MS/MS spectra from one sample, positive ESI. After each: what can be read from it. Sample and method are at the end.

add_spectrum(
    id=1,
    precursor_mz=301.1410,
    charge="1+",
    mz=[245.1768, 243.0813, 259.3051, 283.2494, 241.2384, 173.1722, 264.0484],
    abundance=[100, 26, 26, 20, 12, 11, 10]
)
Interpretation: Best ion formula, uncertain: C16H22NaO4+. This scan alone may not settle the call. Some main peaks are unassigned, so the spectrum may be mixed. Eluted at 1950 s.

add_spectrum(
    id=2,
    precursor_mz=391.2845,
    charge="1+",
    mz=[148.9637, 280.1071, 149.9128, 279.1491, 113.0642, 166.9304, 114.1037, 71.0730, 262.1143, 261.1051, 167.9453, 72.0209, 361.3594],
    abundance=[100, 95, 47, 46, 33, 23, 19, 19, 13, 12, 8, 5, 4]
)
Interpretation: Best ion formula, uncertain: C24H39O4+. This scan alone may not settle the call. Some main peaks are unassigned, so the spectrum may be mixed. Eluted at 1975 s.

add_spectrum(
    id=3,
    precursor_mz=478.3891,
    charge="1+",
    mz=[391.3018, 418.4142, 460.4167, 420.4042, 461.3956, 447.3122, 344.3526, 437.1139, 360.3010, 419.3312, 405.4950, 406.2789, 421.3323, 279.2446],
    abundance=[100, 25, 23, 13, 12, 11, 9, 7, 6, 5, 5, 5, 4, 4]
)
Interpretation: Best ion formula, uncertain: C29H52NO4+. Some main peaks are unassigned, so the spectrum may be mixed. Eluted at 2034 s.

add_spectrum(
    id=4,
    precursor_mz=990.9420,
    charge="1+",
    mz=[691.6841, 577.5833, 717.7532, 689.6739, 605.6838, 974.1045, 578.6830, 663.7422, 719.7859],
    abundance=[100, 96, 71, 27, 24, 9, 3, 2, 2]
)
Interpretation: Best ion formula, uncertain: C63H124NO6+. Eluted at 1961 s.

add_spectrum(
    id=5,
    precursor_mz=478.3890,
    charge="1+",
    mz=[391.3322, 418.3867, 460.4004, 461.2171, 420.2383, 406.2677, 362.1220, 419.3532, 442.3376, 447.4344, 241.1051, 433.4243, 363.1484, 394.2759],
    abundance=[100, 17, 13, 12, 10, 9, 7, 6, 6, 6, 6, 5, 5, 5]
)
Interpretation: Best ion formula, uncertain: C29H52NO4+. Eluted at 1995 s.

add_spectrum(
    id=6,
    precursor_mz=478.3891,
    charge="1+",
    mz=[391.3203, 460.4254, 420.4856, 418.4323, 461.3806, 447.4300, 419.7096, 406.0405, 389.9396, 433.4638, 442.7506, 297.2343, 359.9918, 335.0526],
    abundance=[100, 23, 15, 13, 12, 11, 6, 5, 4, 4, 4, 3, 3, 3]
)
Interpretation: Best ion formula, uncertain: C29H52NO4+. Eluted at 2005 s.

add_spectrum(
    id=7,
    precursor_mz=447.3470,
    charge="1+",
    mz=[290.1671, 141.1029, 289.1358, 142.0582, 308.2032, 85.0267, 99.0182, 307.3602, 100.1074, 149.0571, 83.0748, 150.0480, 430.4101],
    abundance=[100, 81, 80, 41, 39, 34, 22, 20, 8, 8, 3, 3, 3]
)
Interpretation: Best ion formula, uncertain: C28H47O4+. This scan alone may not settle the call. Some main peaks are unassigned, so the spectrum may be mixed. Eluted at 1981 s.

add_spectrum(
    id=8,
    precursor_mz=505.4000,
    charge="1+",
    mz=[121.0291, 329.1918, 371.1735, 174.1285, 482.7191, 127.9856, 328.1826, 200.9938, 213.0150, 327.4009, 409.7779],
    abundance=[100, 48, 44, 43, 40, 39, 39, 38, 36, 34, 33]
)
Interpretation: Best ion formula, uncertain: C30H53N2O4+. Eluted at 1935 s.

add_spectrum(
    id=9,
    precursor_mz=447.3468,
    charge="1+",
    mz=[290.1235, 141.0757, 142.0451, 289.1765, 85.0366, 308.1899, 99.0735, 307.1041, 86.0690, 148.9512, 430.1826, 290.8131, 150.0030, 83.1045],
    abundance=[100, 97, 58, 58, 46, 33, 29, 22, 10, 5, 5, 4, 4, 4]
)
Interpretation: Best ion formula, uncertain: C28H47O4+. This scan alone may not settle the call. Some main peaks are unassigned, so the spectrum may be mixed. Eluted at 2010 s.

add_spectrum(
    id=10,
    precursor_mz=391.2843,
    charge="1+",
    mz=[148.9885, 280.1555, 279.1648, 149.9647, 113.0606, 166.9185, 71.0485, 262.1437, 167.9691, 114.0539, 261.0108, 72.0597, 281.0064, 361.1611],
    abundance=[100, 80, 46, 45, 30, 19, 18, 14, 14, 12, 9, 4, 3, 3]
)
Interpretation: Best ion formula, uncertain: C24H39O4+. Some main peaks are unassigned, so the spectrum may be mixed. Eluted at 1966 s.

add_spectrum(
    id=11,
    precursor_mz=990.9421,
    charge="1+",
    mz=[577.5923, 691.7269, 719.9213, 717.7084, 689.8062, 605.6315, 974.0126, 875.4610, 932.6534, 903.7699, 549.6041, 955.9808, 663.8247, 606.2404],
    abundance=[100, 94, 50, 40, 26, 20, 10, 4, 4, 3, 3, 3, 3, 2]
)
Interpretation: Best ion formula, uncertain: C63H124NO6+. Eluted at 1972 s.

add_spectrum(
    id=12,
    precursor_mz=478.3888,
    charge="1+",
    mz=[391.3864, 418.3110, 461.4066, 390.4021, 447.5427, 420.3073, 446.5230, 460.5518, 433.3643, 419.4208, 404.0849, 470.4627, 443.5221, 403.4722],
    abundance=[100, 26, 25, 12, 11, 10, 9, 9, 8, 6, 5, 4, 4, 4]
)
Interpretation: Best ion formula, uncertain: C29H52NO4+. This scan alone may not settle the call. Some main peaks are unassigned, so the spectrum may be mixed. Eluted at 1945 s.

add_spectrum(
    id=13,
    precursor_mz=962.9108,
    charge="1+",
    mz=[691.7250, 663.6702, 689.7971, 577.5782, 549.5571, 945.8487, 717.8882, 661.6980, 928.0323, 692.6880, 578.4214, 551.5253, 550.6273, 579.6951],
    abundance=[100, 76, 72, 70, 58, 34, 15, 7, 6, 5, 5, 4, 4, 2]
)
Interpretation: Best ion formula, uncertain: C61H120NO6+. Eluted at 1906 s.

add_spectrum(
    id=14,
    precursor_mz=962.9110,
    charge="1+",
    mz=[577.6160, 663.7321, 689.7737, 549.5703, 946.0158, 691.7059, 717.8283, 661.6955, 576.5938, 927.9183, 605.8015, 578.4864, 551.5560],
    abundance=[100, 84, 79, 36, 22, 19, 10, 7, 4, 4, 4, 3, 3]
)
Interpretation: Best ion formula, uncertain: C61H120NO6+. Eluted at 1897 s.

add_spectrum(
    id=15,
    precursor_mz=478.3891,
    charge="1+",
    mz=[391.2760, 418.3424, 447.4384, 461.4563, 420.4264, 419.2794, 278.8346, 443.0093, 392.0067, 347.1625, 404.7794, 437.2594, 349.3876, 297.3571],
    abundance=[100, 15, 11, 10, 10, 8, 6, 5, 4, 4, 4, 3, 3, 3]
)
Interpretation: Best ion formula, uncertain: C29H52NO4+. This scan alone may not settle the call. Some main peaks are unassigned, so the spectrum may be mixed. Eluted at 2024 s.

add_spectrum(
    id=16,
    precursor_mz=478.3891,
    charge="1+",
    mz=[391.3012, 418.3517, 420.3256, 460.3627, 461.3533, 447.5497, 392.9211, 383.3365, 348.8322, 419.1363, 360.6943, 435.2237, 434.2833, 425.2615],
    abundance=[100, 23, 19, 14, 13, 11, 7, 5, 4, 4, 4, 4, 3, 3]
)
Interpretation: Best ion formula, uncertain: C29H52NO4+. This scan alone may not settle the call. Some main peaks are unassigned, so the spectrum may be mixed. Eluted at 1976 s.

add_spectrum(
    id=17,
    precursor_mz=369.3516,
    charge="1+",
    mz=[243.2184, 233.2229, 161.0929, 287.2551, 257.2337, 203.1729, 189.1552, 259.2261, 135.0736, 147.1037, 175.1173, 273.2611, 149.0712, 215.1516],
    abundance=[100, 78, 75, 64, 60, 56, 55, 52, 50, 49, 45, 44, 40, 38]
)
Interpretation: Ion formula C27H45+; adduct and structure open. This scan alone may not settle the call. Some main peaks are unassigned, so the spectrum may be mixed. Eluted at 1966 s.

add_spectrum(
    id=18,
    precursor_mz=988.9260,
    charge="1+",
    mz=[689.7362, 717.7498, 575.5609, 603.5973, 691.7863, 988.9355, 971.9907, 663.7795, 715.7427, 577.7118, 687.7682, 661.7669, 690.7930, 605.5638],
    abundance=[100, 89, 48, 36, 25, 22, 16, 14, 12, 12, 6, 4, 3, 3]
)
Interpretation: Best ion formula, uncertain: C63H122NO6+. Eluted at 1904 s.

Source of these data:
Species: Homo sapiens
Instrument: LTQ Orbitrap Velos
Method: positive ion mode lipidomics, LC-MS/MS
Dose: 30 uM
Material: cultured cells (lipid extract)
Strain: Huh7 cell line
Time: 72 h
Study: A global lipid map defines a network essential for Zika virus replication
Keywords: lipidomics, Zika virus
